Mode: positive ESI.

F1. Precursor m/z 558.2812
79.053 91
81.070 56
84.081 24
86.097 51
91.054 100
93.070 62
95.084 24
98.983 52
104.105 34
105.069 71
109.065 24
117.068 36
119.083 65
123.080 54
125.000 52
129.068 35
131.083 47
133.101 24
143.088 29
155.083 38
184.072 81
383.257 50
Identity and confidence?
Small ions: 133.101 C10H13+, 105.069 C8H9+, 93.070 C7H9+, 91.054 C7H7+, 86.097 C5H12N+, 84.081 C5H10N+, 81.070 C6H9+, 79.053 C6H7+. Commonly read as 91.054 (benzyl or tropylium), 84.081 (lysine or pipecolate immonium), though other structures fit. Retention 2.6 min.

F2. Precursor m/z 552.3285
86.096 34 C5H12N+
91.055 4 C7H7+
98.983 9 H4O4P+
104.107 25 C5H14NO+
124.998 32
184.073 100
185.077 7
256.093 7 C8H19NO6P+
312.119 4 C11H23NO7P+
464.238 6 C21H39NO8P+ loss of C5H12O
534.324 4
552.326 5 C26H51NO9P+ precursor
Annotation?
A weak lead: PC 18:1;O, C26H50NO9P, [M+H]+. Confidence 0.73. Retention 2.6 min.

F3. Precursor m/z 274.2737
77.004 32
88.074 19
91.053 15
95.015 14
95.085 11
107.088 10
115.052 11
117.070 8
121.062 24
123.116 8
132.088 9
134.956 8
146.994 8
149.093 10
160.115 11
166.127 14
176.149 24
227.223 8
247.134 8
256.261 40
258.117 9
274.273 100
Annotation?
Tentative composition C16H36NO2+. Retention 2.6 min.

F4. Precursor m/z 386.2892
81.069 10 C6H9+
84.046 8
85.028 100 C4H5O2+
91.053 12 C7H7+
93.069 21 C7H9+
105.047 14
105.068 10
119.083 11
120.085 10
123.080 18 C8H11O+
123.115 8 C9H15+
137.006 18
153.004 17
155.015 13
157.000 12
159.113 10
160.122 9
171.013 38
181.089 9
184.072 15
251.177 9
386.289 19 C21H40NO5+ precursor
Best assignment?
Tentative composition C21H40NO5+. Class: Fatty Acyls. Confidence 0.80. Retention 2.6 min.

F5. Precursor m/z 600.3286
81.070 4
84.081 5 C5H10N+
86.095 40 C5H12N+
98.983 4 H4O4P+
104.105 15
120.079 4
123.079 10 C8H11O+
124.999 49
184.073 100
185.075 5
564.310 4
582.314 3
600.322 9 C30H51NO9P+ precursor
What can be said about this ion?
The ion is C30H51NO9P+. Class: Glycerophospholipids. Confidence 0.94. Retention 2.6 min.

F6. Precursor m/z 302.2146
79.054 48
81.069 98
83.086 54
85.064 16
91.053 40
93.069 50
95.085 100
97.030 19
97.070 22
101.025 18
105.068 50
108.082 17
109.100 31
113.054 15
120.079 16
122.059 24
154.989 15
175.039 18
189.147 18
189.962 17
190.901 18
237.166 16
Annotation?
Small ions: 109.100 C8H13+, 95.085 C7H11+, 93.069 C7H9+, 91.053 C7H7+, 83.086 C6H11+, 81.069 C6H9+, 79.054 C6H7+. Commonly read as 91.053 (benzyl or tropylium), though other structures fit. Tentative formulas, best first: C16H32NO2S+ (73% of fragment height). Retention 2.7 min.

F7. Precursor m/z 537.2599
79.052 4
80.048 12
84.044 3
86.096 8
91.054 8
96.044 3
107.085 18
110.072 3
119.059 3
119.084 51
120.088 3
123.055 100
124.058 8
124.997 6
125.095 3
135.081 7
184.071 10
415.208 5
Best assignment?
Small ions: 107.085 C8H11+, 91.054 C7H7+, 86.096 C5H12N+. Retention 2.8 min.

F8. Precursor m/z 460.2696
79.050 7
81.033 7 C5H5O+
85.026 18
86.095 17
88.041 6
91.053 11 C7H7+
103.054 13 C8H7+
105.068 16 C8H9+
106.062 8
107.084 78 C8H11+
110.069 8
118.073 7
119.085 100 C9H11+
120.088 11
124.999 11
135.080 15 C9H11O+
147.117 7 C11H15+
184.073 26
201.095 6
415.214 11
457.340 7
460.267 7 C26H38NO6+ precursor
Which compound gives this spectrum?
The ion is C26H38NO6+. This scan alone may not settle the call. Confidence 0.93. Retention 2.8 min.

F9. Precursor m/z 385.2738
79.054 100 C6H7+
80.055 13
81.069 30 C6H9+
91.053 54 C7H7+
92.060 11
95.050 31
95.081 11
96.053 13
99.081 16 C6H11O+
105.043 26
105.070 29 C8H9+
107.087 17
117.069 21 C9H9+
121.106 10
123.079 10 C8H11O+
130.074 10
133.105 11
143.084 11 C11H11+
147.121 10
157.098 14
184.074 18
385.278 31
What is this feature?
Tentative composition C25H37O3+. Confidence 0.80. Retention 2.9 min.
Structure candidates for C25H36O3 [M+H]+, most likely first: CCC=CCC=CCC=CCC=CCC=CCC=CCCC(=O)OCC1CO1, p=22%; Debilisone D, C=CCCC=CC#CC#CCCCCCCCCCCC1CC(CO)OC1=O, p=4%; something else, p=74%

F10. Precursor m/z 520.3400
86.096 74 C5H12N+
98.983 6 H4O4P+
104.107 62 C5H14NO+
105.107 4
124.999 55
146.981 7
184.073 100
313.273 12 C19H37O3+
459.249 51
460.249 10
518.324 25
520.338 13 C26H51NO7P+ precursor
Best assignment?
Ion C26H51NO7P+, likely [M+H]+ of C26H50NO7P; structure open. Class: Glycerophospholipids. Confidence 0.95. Retention 3.0 min.

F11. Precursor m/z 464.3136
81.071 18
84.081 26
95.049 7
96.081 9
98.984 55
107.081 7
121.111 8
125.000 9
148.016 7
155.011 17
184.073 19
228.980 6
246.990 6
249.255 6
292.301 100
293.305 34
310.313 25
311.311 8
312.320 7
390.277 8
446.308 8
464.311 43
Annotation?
The ion is C23H47NO6P+. Retention 3.1 min.

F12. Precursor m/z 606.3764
86.096 31 C5H12N+
98.984 3
104.107 4
124.999 35
184.073 100
185.075 6
606.377 4 C30H57NO9P+ precursor
Best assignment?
A weak lead: PC 22:2;O, C30H56NO9P, [M+H]+. Confidence 0.55. Retention 3.2 min.

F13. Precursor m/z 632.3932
81.033 3
86.096 39 C5H12N+
98.984 4 H4O4P+
124.999 33
184.073 100
185.077 7
632.399 4
What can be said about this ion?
The ion is C32H59NO9P+. Class: Glycerophospholipids. Confidence 0.96. Retention 3.3 min.
Structure candidates for C32H59NO9P [M+H]+, most likely first: CCCCCCCCCCCCCCCC(=O)OCC(COP(=O)(O)OCC[N+](C)(C)C)OC(=O)CCCc1ccco1, p=21%; something else, p=79%

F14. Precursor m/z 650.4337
86.096 30 C5H12N+
124.999 22
184.072 100
185.075 5
650.435 4 C33H65NO9P+ precursor
Identity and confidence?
Likely the lipid PC 25:1;O (C33H65NO9P, [M]+). Confidence 0.70. Retention 3.4 min.

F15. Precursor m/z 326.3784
81.071 1
83.084 1 C6H11+
91.057 1
105.046 1
175.091 1
180.115 1
184.206 4
186.221 27 C12H28N+
187.227 2
326.378 100 C22H48N+ precursor
Which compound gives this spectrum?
Likely Didecyl-dimethylammonium, CCCCCCCCCC[N+](C)(C)CCCCCCCCCC or a close isomer (C22H48N, [M]+). Class: Organonitrogen compounds. Confidence 0.84. Retention 3.5 min.
Structure candidates for C22H48N [M]+, most likely first: Didecyl-dimethylammonium, CCCCCCCCCC[N+](C)(C)CCCCCCCCCC, p=33%; something else, p=67%

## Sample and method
Instrument: maXis
Preparation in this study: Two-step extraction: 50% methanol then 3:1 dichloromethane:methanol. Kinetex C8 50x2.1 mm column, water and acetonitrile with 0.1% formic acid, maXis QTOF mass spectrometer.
Run type: pooled QC
Study: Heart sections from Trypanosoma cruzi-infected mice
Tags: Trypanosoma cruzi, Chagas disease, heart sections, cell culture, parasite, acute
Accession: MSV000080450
